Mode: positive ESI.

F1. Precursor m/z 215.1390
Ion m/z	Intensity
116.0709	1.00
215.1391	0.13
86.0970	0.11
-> Composition C10H19N2O3+; not identified further. Likely class: Carboxylic acids and derivatives. A better scan would help confirm this. (p = 0.98). Retention 1.3 min.
Assigned peaks: m/z 215.1391 C10H19N2O3+ (precursor) | m/z 116.0709 C5H10NO2+ | m/z 86.0970 C5H12N+

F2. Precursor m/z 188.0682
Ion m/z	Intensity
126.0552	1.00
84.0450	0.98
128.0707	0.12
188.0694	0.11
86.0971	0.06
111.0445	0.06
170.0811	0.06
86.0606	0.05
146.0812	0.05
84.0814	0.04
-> By mass alone: 126.0552 C6H8NO2+, 111.0445 C6H7O2+, 84.0450 C4H6NO+. No formula scored well. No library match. Retention 1.4 min.

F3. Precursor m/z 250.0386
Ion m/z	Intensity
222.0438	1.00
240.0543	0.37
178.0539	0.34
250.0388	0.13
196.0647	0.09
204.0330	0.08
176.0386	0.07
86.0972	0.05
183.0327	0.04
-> Reads as calcium adduct ion (CaC10H12NO4+). (p = 0.94). Retention 1.4 min.

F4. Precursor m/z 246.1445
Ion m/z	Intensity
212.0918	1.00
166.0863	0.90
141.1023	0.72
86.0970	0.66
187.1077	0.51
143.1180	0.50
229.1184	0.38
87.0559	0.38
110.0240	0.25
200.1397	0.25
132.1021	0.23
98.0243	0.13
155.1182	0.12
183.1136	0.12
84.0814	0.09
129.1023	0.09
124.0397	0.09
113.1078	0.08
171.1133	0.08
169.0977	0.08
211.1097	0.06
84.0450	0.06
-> C10H20N3O4+; most likely C10H19N3O4 as [M+H]+. No structure assigned. Likely class: Carboxylic acids and derivatives. (p = 0.97). Retention 1.5 min.
Assigned peaks: m/z 229.1184 C10H17N2O4+ | m/z 200.1397 C9H18N3O2+ | m/z 187.1077 C8H15N2O3+ | m/z 183.1136 C9H15N2O2+ | m/z 171.1133 C8H15N2O2+ | m/z 169.0977 C8H13N2O2+ | m/z 166.0863 C9H12NO2+ | m/z 155.1182 C8H15N2O+ | m/z 143.1180 C7H15N2O+ | m/z 141.1023 C7H13N2O+ | m/z 132.1021 C6H14NO2+ | m/z 129.1023 C6H13N2O+ | m/z 124.0397 C6H6NO2+ | m/z 113.1078 C6H13N2+ | m/z 110.0240 C5H4NO2+ | m/z 98.0243 C4H4NO2+ | m/z 87.0559 C3H7N2O+ | m/z 86.0970 C5H12N+ | m/z 84.0814 C5H10N+ | m/z 84.0450 C4H6NO+
Chance of each structure for C10H19N3O4 [M+H]+: Asparaginyl-Isoleucine, CCC(C)C(NC(=O)C(N)CC(N)=O)C(=O)O (0.18) | Asn-Leu, CC(C)CC(NC(=O)C(N)CC(N)=O)C(=O)O (0.04) | other (0.78)

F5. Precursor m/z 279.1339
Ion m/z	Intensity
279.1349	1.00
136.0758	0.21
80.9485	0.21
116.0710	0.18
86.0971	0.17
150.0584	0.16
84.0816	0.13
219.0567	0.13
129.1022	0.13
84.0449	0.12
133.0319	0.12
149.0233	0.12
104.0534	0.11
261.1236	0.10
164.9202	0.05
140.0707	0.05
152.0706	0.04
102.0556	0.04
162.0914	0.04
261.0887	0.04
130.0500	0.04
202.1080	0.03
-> Ion formula probably C14H19N2O4+. (p = 0.58). Retention 1.5 min.
Assigned peaks: m/z 279.1349 C14H19N2O4+ (precursor) | m/z 261.1236 C14H17N2O3+ | m/z 202.1080 C9H16NO4+ | m/z 162.0914 C10H12NO+ | m/z 152.0706 C8H10NO2+ | m/z 149.0233 C8H5O3+ | m/z 140.0707 C7H10NO2+ | m/z 136.0758 C8H10NO+ | m/z 130.0500 C5H8NO3+ | m/z 129.1022 C6H13N2O+ | m/z 116.0710 C5H10NO2+ | m/z 102.0556 C4H8NO2+ | m/z 86.0971 C5H12N+ | m/z 84.0816 C5H10N+ | m/z 84.0449 C4H6NO+

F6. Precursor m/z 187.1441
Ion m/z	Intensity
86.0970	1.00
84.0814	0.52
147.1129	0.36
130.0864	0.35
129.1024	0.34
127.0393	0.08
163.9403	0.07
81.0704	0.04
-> C9H19N2O2+; most likely C9H18N2O2 as [M+H]+. No structure assigned. A better scan would help confirm this. (p = 0.76). Retention 1.6 min.
Assigned peaks: m/z 147.1129 C6H15N2O2+ | m/z 130.0864 C6H12NO2+ | m/z 129.1024 C6H13N2O+ | m/z 86.0970 C5H12N+ | m/z 84.0814 C5H10N+ | m/z 81.0704 C6H9+

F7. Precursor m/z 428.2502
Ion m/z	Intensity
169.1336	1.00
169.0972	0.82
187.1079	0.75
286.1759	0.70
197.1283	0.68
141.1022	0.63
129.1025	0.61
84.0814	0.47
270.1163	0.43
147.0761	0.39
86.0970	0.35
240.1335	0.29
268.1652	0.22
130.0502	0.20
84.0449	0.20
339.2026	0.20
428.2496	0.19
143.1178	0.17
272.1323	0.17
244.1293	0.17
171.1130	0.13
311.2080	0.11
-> Ion formula probably C19H34N5O6+. This ion alone may not settle the call. (p = 0.89). Retention 2.1 min.
Assigned peaks: m/z 428.2496 C19H34N5O6+ (precursor) | m/z 339.2026 C16H27N4O4+ | m/z 311.2080 C15H27N4O3+ | m/z 286.1759 C13H24N3O4+ | m/z 268.1652 C13H22N3O3+ | m/z 244.1293 C10H18N3O4+ | m/z 240.1335 C11H18N3O3+ | m/z 197.1283 C10H17N2O2+ | m/z 187.1079 C8H15N2O3+ | m/z 171.1130 C8H15N2O2+ | m/z 169.1336 C9H17N2O+ | m/z 169.0972 C8H13N2O2+ | m/z 147.0761 C5H11N2O3+ | m/z 143.1178 C7H15N2O+ | m/z 141.1022 C7H13N2O+ | m/z 130.0502 C5H8NO3+ | m/z 129.1025 C6H13N2O+ | m/z 86.0970 C5H12N+ | m/z 84.0814 C5H10N+ | m/z 84.0449 C4H6NO+

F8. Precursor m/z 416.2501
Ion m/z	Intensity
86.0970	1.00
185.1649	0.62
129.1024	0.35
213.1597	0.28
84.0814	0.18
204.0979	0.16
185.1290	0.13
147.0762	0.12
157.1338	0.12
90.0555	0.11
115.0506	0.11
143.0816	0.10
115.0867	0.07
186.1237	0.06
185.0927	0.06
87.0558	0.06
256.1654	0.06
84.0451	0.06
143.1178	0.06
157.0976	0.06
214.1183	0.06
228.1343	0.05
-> C18H34N5O6+; most likely C18H33N5O6 as [M+H]+. No structure assigned. (p = 0.81). Retention 2.2 min.
Assigned peaks: m/z 256.1654 C12H22N3O3+ | m/z 228.1343 C10H18N3O3+ | m/z 214.1183 C9H16N3O3+ | m/z 213.1597 C11H21N2O2+ | m/z 204.0979 C7H14N3O4+ | m/z 186.1237 C8H16N3O2+ | m/z 185.1649 C10H21N2O+ | m/z 185.1290 C9H17N2O2+ | m/z 185.0927 C8H13N2O3+ | m/z 157.1338 C8H17N2O+ | m/z 157.0976 C7H13N2O2+ | m/z 147.0762 C5H11N2O3+ | m/z 143.1178 C7H15N2O+ | m/z 143.0816 C6H11N2O2+ | m/z 129.1024 C6H13N2O+ | m/z 115.0867 C5H11N2O+ | m/z 115.0506 C4H7N2O2+ | m/z 90.0555 C3H8NO2+ | m/z 87.0558 C3H7N2O+ | m/z 86.0970 C5H12N+ | m/z 84.0814 C5H10N+ | m/z 84.0451 C4H6NO+
Chance of each structure for C18H33N5O6 [M+H]+: CC(C)CC(N)C(=O)NC(C)C(=O)NC(C)C(=O)NC(C)C(=O)NC(C)C(=O)O (0.10) | other (0.90)

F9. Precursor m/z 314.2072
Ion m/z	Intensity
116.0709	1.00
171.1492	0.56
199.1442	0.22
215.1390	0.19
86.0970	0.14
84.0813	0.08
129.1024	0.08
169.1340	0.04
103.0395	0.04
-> Tentatively Val-Val-Pro, CC(C)C(N)C(=O)NC(C(=O)N1CCCC1C(=O)O)C(C)C or a related isomer (C15H27N3O4, [M+H]+). Likely class: Carboxylic acids and derivatives. (p = 0.65). Retention 2.4 min.
Assigned peaks: m/z 215.1390 C10H19N2O3+ | m/z 199.1442 C10H19N2O2+ | m/z 171.1492 C9H19N2O+ | m/z 169.1340 C9H17N2O+ | m/z 129.1024 C6H13N2O+ | m/z 116.0709 C5H10NO2+ | m/z 103.0395 C4H7O3+ | m/z 86.0970 C5H12N+ | m/z 84.0813 C5H10N+
Chance of each structure for C15H27N3O4 [M+H]+: Val-Val-Pro, CC(C)C(N)C(=O)NC(C(=O)N1CCCC1C(=O)O)C(C)C (0.65) | other (0.35)

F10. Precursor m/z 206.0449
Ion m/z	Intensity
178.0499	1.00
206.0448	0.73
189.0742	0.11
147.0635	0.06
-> [M+H]+ of C10H7NO4, probably xanthurenic acid, O=C(O)c1cc(O)c2cccc(O)c2n1. Likely class: Quinolines and derivatives. (p = 0.72). Retention 2.7 min.
Assigned peaks: m/z 206.0448 C10H8NO4+ (precursor) | m/z 178.0499 C9H8NO3+
Chance of each structure for C10H7NO4 [M+H]+: xanthurenic acid, O=C(O)c1cc(O)c2cccc(O)c2n1 (0.72) | other (0.28)

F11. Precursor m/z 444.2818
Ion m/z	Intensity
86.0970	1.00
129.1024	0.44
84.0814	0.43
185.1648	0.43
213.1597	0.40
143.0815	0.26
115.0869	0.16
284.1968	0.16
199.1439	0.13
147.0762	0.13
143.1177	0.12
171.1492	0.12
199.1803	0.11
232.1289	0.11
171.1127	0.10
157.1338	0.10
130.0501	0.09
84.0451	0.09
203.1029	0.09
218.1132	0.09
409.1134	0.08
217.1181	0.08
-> Ion formula probably C20H38N5O6+. This ion alone may not settle the call. (p = 0.88). Retention 2.8 min.
Assigned peaks: m/z 284.1968 C14H26N3O3+ | m/z 232.1289 C9H18N3O4+ | m/z 218.1132 C8H16N3O4+ | m/z 217.1181 C9H17N2O4+ | m/z 213.1597 C11H21N2O2+ | m/z 203.1029 C8H15N2O4+ | m/z 199.1803 C11H23N2O+ | m/z 199.1439 C10H19N2O2+ | m/z 185.1648 C10H21N2O+ | m/z 171.1492 C9H19N2O+ | m/z 171.1127 C8H15N2O2+ | m/z 157.1338 C8H17N2O+ | m/z 147.0762 C5H11N2O3+ | m/z 143.1177 C7H15N2O+ | m/z 143.0815 C6H11N2O2+ | m/z 130.0501 C5H8NO3+ | m/z 129.1024 C6H13N2O+ | m/z 115.0869 C5H11N2O+ | m/z 86.0970 C5H12N+ | m/z 84.0814 C5H10N+ | m/z 84.0451 C4H6NO+

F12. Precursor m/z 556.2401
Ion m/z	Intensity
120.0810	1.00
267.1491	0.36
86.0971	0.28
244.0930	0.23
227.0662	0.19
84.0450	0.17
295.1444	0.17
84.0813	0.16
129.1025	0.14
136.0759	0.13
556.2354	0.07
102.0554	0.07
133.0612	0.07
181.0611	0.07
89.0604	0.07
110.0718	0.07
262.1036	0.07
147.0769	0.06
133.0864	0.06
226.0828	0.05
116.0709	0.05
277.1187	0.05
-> C27H34N5O8+; most likely C27H33N5O8 as [M+H]+. No structure assigned. Likely class: Polypeptides. (p = 0.83). Retention 3.6 min.
Assigned peaks: m/z 556.2354 C27H34N5O8+ (precursor) | m/z 295.1444 C18H19N2O2+ | m/z 277.1187 C14H17N2O4+ | m/z 267.1491 C17H19N2O+ | m/z 262.1036 C9H16N3O6+ | m/z 244.0930 C9H14N3O5+ | m/z 227.0662 C9H11N2O5+ | m/z 226.0828 C9H12N3O4+ | m/z 181.0611 C8H9N2O3+ | m/z 147.0769 C5H11N2O3+ | m/z 136.0759 C8H10NO+ | m/z 133.0612 C4H9N2O3+ | m/z 129.1025 C6H13N2O+ | m/z 120.0810 C8H10N+ | m/z 116.0709 C5H10NO2+ | m/z 110.0718 C5H8N3+ | m/z 102.0554 C4H8NO2+ | m/z 86.0971 C5H12N+ | m/z 84.0813 C5H10N+ | m/z 84.0450 C4H6NO+

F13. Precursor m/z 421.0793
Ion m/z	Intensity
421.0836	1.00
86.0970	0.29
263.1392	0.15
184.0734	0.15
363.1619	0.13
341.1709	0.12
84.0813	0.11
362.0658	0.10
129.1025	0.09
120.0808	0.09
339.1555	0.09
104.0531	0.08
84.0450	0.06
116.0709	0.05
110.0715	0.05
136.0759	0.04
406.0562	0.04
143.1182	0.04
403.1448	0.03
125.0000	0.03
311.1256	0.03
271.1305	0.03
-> By mass alone: 143.1182 C7H15N2O+, 136.0759 C8H10NO+, 129.1025 C6H13N2O+, 120.0808 C8H10N+, 116.0709 C5H10NO2+, 110.0715 C5H8N3+, 86.0970 C5H12N+, 84.0813 C5H10N+, 84.0450 C4H6NO+. No formula scored well. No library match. Retention 3.7 min.

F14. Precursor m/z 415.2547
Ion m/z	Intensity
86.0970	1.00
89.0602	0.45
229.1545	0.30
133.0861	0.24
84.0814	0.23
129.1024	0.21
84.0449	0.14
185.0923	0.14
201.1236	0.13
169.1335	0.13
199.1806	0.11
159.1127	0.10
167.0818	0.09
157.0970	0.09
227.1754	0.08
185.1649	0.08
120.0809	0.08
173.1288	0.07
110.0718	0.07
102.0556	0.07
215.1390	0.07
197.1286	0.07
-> By mass alone: 173.1288 C8H17N2O2+, 167.0818 C8H11N2O2+, 159.1127 C7H15N2O2+, 133.0861 C6H13O3+, 129.1024 C6H13N2O+, 120.0809 C8H10N+, 102.0556 C4H8NO2+, 89.0602 C4H9O2+, 86.0970 C5H12N+, 84.0814 C5H10N+, 84.0449 C4H6NO+. Candidate ion formulas, none certain: C19H35N4O6+ (score 0.26, explains 100%). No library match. Retention 3.7 min.

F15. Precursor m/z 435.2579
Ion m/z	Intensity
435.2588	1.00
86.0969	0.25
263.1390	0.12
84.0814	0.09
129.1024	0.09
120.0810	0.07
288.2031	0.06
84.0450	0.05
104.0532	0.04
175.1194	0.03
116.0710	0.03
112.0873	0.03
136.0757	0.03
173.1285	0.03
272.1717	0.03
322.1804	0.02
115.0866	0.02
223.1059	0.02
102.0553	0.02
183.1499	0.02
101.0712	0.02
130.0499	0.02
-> By mass alone: 173.1285 C8H17N2O2+, 136.0757 C8H10NO+, 130.0499 C5H8NO3+, 129.1024 C6H13N2O+, 120.0810 C8H10N+, 116.0710 C5H10NO2+, 115.0866 C5H11N2O+, 102.0553 C4H8NO2+, 101.0712 C4H9N2O+, 86.0969 C5H12N+, 84.0814 C5H10N+, 84.0450 C4H6NO+. No formula scored well. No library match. Retention 3.8 min.

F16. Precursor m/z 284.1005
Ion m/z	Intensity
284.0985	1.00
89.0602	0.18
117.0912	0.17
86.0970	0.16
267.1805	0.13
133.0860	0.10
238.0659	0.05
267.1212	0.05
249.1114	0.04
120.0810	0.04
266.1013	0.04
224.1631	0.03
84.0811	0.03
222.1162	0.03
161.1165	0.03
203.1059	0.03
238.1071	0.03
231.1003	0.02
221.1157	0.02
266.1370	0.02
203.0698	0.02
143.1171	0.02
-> By mass alone: 133.0860 C6H13O3+, 120.0810 C8H10N+, 117.0912 C6H13O2+, 89.0602 C4H9O2+, 86.0970 C5H12N+, 84.0811 C5H10N+. No formula scored well. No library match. Retention 3.9 min.

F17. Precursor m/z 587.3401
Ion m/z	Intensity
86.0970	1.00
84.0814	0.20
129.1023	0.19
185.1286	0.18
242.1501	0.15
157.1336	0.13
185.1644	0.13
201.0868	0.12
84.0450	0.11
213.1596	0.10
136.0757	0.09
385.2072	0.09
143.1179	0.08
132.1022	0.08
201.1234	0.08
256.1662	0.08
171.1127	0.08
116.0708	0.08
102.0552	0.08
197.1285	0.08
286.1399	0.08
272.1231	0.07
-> Ion formula probably C26H47N6O9+. (p = 0.54). Retention 4.0 min.
Assigned peaks: m/z 385.2072 C17H29N4O6+ | m/z 286.1399 C12H20N3O5+ | m/z 256.1662 C12H22N3O3+ | m/z 242.1501 C11H20N3O3+ | m/z 213.1596 C11H21N2O2+ | m/z 201.1234 C9H17N2O3+ | m/z 201.0868 C8H13N2O4+ | m/z 197.1285 C10H17N2O2+ | m/z 185.1644 C10H21N2O+ | m/z 185.1286 C9H17N2O2+ | m/z 171.1127 C8H15N2O2+ | m/z 157.1336 C8H17N2O+ | m/z 143.1179 C7H15N2O+ | m/z 136.0757 C8H10NO+ | m/z 132.1022 C6H14NO2+ | m/z 129.1023 C6H13N2O+ | m/z 116.0708 C5H10NO2+ | m/z 102.0552 C4H8NO2+ | m/z 86.0970 C5H12N+ | m/z 84.0814 C5H10N+ | m/z 84.0450 C4H6NO+

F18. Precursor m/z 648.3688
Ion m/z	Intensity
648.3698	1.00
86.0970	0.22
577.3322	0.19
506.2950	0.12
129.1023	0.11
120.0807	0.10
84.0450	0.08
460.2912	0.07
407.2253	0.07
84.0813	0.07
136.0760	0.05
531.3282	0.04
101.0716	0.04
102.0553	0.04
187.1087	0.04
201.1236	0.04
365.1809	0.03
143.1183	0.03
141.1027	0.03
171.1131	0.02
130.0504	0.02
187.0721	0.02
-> By mass alone: 171.1131 C8H15N2O2+, 143.1183 C7H15N2O+, 141.1027 C7H13N2O+, 136.0760 C8H10NO+, 130.0504 C5H8NO3+, 129.1023 C6H13N2O+, 120.0807 C8H10N+, 102.0553 C4H8NO2+, 101.0716 C4H9N2O+, 86.0970 C5H12N+, 84.0813 C5H10N+, 84.0450 C4H6NO+. No formula scored well. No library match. Retention 4.0 min.

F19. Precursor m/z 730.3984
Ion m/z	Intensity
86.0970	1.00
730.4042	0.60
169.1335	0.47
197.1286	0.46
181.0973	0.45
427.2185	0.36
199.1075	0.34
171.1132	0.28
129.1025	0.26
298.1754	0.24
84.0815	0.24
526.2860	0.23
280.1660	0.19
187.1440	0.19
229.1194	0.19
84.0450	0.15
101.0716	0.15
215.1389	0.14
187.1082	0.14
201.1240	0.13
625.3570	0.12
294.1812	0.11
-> By mass alone: 171.1132 C8H15N2O2+, 129.1025 C6H13N2O+, 101.0716 C4H9N2O+, 86.0970 C5H12N+, 84.0815 C5H10N+, 84.0450 C4H6NO+. No formula scored well. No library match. Retention 4.1 min.

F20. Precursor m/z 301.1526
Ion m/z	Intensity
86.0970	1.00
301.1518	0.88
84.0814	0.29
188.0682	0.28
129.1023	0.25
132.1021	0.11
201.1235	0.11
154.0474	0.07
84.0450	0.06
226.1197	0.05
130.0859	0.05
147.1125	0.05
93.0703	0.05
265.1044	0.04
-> C15H22N2NaO3+; most likely C15H22N2O3 as [M+Na]+. No structure assigned. (p = 0.72). Retention 4.1 min.
Assigned peaks: m/z 301.1518 C15H22N2NaO3+ (precursor) | m/z 226.1197 C13H17NNaO+ | m/z 201.1235 C9H17N2O3+ | m/z 188.0682 C9H11NNaO2+ | m/z 154.0474 C5H9NNaO3+ | m/z 147.1125 C6H15N2O2+ | m/z 132.1021 C6H14NO2+ | m/z 130.0859 C6H12NO2+ | m/z 129.1023 C6H13N2O+ | m/z 93.0703 C7H9+ | m/z 86.0970 C5H12N+ | m/z 84.0814 C5H10N+ | m/z 84.0450 C4H6NO+

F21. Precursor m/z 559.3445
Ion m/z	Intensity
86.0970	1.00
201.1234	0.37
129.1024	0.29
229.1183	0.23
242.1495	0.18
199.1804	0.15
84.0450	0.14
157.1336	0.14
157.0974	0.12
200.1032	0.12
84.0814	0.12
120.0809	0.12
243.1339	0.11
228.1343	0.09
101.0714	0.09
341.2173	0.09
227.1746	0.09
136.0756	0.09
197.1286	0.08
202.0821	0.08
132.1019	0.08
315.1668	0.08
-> C25H47N6O8+; most likely C25H46N6O8 as [M+H]+. No structure assigned. (p = 0.79). Retention 4.3 min.
Assigned peaks: m/z 315.1668 C13H23N4O5+ | m/z 243.1339 C11H19N2O4+ | m/z 242.1495 C11H20N3O3+ | m/z 229.1183 C10H17N2O4+ | m/z 228.1343 C10H18N3O3+ | m/z 202.0821 C7H12N3O4+ | m/z 201.1234 C9H17N2O3+ | m/z 200.1032 C8H14N3O3+ | m/z 199.1804 C11H23N2O+ | m/z 197.1286 C10H17N2O2+ | m/z 157.1336 C8H17N2O+ | m/z 157.0974 C7H13N2O2+ | m/z 136.0756 C8H10NO+ | m/z 132.1019 C6H14NO2+ | m/z 129.1024 C6H13N2O+ | m/z 120.0809 C8H10N+ | m/z 101.0714 C4H9N2O+ | m/z 86.0970 C5H12N+ | m/z 84.0814 C5H10N+ | m/z 84.0450 C4H6NO+

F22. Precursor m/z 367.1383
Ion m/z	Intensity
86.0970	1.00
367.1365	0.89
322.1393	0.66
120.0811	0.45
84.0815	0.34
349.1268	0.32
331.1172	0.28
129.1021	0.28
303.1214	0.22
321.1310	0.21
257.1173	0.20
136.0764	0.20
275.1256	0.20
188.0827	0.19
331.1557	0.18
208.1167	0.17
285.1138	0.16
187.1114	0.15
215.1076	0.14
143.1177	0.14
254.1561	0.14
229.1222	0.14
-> Precursor loses 2 H2O to 331.1172. By mass alone: 136.0764 C8H10NO+, 120.0811 C8H10N+, 86.0970 C5H12N+, 84.0815 C5H10N+. No formula scored well. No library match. Retention 4.3 min.

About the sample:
Source given for the study: environmental samples
Acquired on: Q Exactive
Study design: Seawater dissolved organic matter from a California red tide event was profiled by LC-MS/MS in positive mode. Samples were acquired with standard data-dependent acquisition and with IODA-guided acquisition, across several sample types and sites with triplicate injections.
Method: IODA acquisition, positive mode
Material: seawater dissolved organic matter
Project: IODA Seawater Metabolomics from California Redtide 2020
